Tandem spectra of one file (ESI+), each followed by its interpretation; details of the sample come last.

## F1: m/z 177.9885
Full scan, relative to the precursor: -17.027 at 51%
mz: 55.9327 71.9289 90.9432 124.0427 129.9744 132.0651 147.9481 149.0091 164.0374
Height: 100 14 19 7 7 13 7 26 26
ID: Likely inorganic or metal-containing ion. This scan alone may not settle the call. Estimated probability 0.78. Observed at 22.1 min. Energy setting: 20.

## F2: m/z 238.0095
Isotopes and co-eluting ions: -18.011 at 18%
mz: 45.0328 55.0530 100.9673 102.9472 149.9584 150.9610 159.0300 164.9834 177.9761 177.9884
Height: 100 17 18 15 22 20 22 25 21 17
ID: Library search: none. No formula scored well. Losses from the precursor: C2H4O2 to 177.9884. Small ions: 55.0530 C4H7+, 45.0328 C2H5O+. Observed at 22.1 min. Energy setting: 20.

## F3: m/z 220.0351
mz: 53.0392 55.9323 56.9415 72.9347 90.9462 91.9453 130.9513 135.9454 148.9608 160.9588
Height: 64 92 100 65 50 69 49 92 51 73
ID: Likely inorganic or metal-containing ion. Estimated probability 0.65. Observed at 22.1 min. Energy setting: 20.

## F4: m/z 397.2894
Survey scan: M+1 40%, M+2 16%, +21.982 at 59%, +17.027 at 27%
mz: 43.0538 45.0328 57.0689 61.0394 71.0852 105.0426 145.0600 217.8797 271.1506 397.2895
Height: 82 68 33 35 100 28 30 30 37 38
assignment: [C3H7+] [C2H5O+] [C4H9+] - [C5H11+] - - - [C14H23O5+] [C23H41O5+ precursor]
ID: Ion formula probably C23H41O5+. This scan alone may not settle the call. Estimated probability 0.70. Observed at 22.1 min. Energy setting: 20.
Ranked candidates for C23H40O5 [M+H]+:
Pimilprost, CCCCC(C)CC(O)C=CC1C(O)CC2CC(CCOCC(=O)OC)CC21: 17%
none of these: 83%

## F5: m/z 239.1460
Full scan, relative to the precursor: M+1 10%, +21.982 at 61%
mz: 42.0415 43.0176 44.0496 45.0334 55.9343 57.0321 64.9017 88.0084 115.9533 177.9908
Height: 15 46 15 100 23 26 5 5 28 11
assignment: - [C2H3O+] - [C2H5O+] - [C3H5O+] - - - -
ID: Ion C10H23O6+, likely [M+H]+ of C10H22O6; structure open. This scan alone may not settle the call. Estimated probability 0.92. Observed at 22.1 min. Energy setting: 20.
Ranked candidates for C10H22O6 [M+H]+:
pentaethylene glycol, OCCOCCOCCOCCOCCO: 46%
none of these: 54%

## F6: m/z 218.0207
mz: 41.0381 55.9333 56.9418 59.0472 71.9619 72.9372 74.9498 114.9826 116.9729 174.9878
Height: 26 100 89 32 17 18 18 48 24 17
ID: Likely inorganic or metal-containing ion. Estimated probability 0.65. Observed at 22.1 min. Energy setting: 20.

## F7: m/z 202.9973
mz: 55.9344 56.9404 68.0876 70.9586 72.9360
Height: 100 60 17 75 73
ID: Likely inorganic or metal-containing ion. Estimated probability 0.80. Observed at 22.1 min. Energy setting: 20.

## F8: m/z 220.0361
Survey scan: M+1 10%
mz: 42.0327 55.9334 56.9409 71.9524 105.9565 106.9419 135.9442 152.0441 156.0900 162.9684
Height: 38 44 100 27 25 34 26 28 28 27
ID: Likely inorganic or metal-containing ion. Estimated probability 0.65. Observed at 22.1 min. Energy setting: 20.

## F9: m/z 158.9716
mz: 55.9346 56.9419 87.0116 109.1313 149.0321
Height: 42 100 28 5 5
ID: Likely inorganic or metal-containing ion. Estimated probability 0.65. Observed at 22.1 min. Energy setting: 20.

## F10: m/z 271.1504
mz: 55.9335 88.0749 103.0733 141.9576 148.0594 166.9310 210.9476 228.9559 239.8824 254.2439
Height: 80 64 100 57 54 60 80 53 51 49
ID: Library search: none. No formula scored well. Small ions: 88.0749 C4H10NO+. Observed at 22.1 min. Energy setting: 20.

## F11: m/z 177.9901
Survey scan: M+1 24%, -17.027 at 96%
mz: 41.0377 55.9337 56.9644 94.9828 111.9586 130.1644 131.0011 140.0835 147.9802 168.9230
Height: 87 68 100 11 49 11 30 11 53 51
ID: Likely inorganic or metal-containing ion. Estimated probability 0.65. Observed at 22.1 min. Energy setting: 20.

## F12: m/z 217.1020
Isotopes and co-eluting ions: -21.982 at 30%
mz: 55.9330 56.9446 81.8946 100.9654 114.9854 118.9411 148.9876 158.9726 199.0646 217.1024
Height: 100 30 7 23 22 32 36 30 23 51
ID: Likely inorganic or metal-containing ion. This scan alone may not settle the call. Estimated probability 0.78. Observed at 22.1 min. Energy setting: 20.

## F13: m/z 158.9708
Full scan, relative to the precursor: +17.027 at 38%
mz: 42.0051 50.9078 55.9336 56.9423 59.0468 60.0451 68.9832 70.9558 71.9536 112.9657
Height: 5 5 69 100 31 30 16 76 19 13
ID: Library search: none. No formula scored well. Losses from the precursor: CH2O2 to 112.9657. Observed at 22.1 min. Energy setting: 20.

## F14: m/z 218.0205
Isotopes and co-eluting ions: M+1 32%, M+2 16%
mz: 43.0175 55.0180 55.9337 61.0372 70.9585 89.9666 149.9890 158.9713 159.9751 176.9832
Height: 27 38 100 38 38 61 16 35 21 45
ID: Likely inorganic or metal-containing ion. Estimated probability 0.65. Observed at 22.1 min. Energy setting: 20.

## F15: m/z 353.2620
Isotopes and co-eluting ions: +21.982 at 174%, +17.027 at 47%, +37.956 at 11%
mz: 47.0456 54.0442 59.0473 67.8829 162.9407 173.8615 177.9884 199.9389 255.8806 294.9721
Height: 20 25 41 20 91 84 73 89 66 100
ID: Ion formula probably C21H37O4+. This ion alone may not settle the call. Much of the strong signal is not assigned to this ion. Observed at 22.1 min. Energy setting: 20.

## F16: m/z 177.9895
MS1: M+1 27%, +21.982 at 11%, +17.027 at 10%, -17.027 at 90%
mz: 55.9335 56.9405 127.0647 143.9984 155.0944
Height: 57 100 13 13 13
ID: Likely inorganic or metal-containing ion. Estimated probability 0.65. Observed at 22.1 min. Energy setting: 20.

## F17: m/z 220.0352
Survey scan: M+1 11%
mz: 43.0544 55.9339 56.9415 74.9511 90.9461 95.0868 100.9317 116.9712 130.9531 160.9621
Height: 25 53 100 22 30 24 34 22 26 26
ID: Likely inorganic or metal-containing ion. Estimated probability 0.65. Observed at 22.2 min. Energy setting: 20.

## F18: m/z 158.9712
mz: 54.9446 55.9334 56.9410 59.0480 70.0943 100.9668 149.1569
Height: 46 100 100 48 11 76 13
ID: Likely inorganic or metal-containing ion. Estimated probability 0.80. Observed at 22.2 min. Energy setting: 20.

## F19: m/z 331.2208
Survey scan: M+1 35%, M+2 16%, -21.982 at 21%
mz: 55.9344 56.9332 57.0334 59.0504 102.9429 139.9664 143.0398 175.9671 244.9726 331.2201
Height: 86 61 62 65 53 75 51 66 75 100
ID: Ion formula probably C16H31N2O5+. The call may need more than this one scan. Much of the strong signal is not assigned to this ion. Observed at 22.2 min. Energy setting: 20.

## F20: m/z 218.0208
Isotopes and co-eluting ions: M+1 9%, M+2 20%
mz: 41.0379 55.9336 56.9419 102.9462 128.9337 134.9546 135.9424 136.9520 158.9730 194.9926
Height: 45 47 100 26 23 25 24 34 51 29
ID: Likely inorganic or metal-containing ion. Estimated probability 0.65. Observed at 22.2 min. Energy setting: 20.

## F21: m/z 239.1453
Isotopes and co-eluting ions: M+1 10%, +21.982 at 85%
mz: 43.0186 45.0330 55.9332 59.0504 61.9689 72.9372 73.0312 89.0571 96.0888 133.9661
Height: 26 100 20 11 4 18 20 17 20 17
assignment: [C2H3O+] [C2H5O+] - [C3H7O+] - - - - - -
ID: Ion C10H23O6+, likely [M+H]+ of C10H22O6; structure open. This scan alone may not settle the call. Estimated probability 0.92. Observed at 22.2 min. Energy setting: 20.
Ranked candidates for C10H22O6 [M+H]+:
pentaethylene glycol, OCCOCCOCCOCCOCCO: 46%
none of these: 54%

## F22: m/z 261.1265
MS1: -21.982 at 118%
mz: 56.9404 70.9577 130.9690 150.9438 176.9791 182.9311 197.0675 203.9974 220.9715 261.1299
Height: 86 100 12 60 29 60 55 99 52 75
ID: Ion formula probably C10H22NaO6+. This ion alone may not settle the call. Much of the strong signal is not assigned to this ion. Observed at 22.2 min. Energy setting: 20.

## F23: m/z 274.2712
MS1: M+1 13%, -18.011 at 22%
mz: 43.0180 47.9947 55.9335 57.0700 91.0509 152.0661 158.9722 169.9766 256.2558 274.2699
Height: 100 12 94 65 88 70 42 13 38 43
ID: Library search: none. No formula scored well. Small ions: 57.0700 C4H9+, 43.0180 C2H3O+. Observed at 22.2 min. Energy setting: 20.

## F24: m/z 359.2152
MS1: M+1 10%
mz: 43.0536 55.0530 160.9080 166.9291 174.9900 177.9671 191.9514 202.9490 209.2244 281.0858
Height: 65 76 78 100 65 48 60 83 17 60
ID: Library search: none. No formula scored well. Small ions: 55.0530 C4H7+, 43.0536 C3H7+. Observed at 22.2 min. Energy setting: 20.

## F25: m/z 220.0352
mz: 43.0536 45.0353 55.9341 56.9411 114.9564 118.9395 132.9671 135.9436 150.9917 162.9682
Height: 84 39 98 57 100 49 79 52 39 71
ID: Likely inorganic or metal-containing ion. Estimated probability 0.65. Observed at 22.2 min. Energy setting: 20.

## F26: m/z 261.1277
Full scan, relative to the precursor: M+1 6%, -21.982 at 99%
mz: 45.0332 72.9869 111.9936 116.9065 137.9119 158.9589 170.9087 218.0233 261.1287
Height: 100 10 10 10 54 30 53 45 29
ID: Composition C10H22NaO6+; not identified further. This ion alone may not settle the call. Much of the strong signal is not assigned to this ion. Observed at 22.2 min. Energy setting: 20.

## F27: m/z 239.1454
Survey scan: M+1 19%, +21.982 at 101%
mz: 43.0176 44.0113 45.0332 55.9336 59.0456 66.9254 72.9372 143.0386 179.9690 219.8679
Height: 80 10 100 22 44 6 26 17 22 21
assignment: [C2H3O+] - [C2H5O+] - - - - - - -
ID: Ion C10H23O6+, likely [M+H]+ of C10H22O6; structure open. This scan alone may not settle the call. Estimated probability 0.92. Observed at 22.2 min. Energy setting: 20.
Ranked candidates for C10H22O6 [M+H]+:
pentaethylene glycol, OCCOCCOCCOCCOCCO: 46%
none of these: 54%

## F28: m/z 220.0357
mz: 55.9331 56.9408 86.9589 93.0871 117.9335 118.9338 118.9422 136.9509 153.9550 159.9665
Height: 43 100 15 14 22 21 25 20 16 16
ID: Likely inorganic or metal-containing ion. Estimated probability 0.65. Observed at 22.2 min. Energy setting: 20.

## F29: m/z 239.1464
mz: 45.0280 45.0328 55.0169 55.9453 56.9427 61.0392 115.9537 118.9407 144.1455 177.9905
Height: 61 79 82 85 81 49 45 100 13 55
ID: Ion formula probably C10H23O6+. This scan alone may not settle the call. Much of the strong signal is not assigned to this ion. The spectrum may be mixed. Observed at 22.2 min. Energy setting: 20.

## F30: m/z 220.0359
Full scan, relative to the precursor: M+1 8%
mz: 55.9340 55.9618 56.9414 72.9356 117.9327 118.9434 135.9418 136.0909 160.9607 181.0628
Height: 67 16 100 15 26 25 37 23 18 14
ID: Likely inorganic or metal-containing ion. Estimated probability 0.65. Observed at 22.2 min. Energy setting: 20.

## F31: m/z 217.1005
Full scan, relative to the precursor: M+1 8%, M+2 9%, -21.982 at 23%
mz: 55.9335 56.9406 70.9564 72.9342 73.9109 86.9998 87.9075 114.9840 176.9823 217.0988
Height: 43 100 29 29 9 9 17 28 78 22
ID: Likely inorganic or metal-containing ion. This scan alone may not settle the call. Estimated probability 0.71. Observed at 22.2 min. Energy setting: 20.

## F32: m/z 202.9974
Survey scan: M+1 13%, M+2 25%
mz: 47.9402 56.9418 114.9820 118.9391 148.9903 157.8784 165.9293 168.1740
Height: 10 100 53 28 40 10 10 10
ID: Likely inorganic or metal-containing ion. Estimated probability 0.65. Observed at 22.2 min. Energy setting: 20.

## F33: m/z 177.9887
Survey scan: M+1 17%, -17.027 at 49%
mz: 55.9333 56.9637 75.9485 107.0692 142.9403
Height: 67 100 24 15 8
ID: Likely inorganic or metal-containing ion. Estimated probability 0.65. Observed at 22.2 min. Energy setting: 20.

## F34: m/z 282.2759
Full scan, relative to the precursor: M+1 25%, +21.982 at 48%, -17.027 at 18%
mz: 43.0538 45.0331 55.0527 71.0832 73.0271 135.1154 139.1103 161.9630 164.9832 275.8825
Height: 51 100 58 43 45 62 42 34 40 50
assignment: [C3H7+] [C2H5O+] [C4H7+] - - [C10H15+] [C9H15O+] - - -
ID: Composition C18H36NO+; not identified further. This scan alone may not settle the call. Estimated probability 0.90. Observed at 22.2 min. Energy setting: 20.

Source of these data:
Source: Homo sapiens
Mass spectrometer: Bruker TIMS tof MS
Preparation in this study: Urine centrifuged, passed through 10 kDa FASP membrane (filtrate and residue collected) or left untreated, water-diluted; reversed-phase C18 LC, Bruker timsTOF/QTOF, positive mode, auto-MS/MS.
Extract: FASP filtrate
Material: urine
This injection: factor: Metabolite peak Area; chromatography: Reversed phase; Bruker Intensity Solo 1.8 C18-2 (2.1 × 100 mm 1.8 μm 90 Å)
Dataset: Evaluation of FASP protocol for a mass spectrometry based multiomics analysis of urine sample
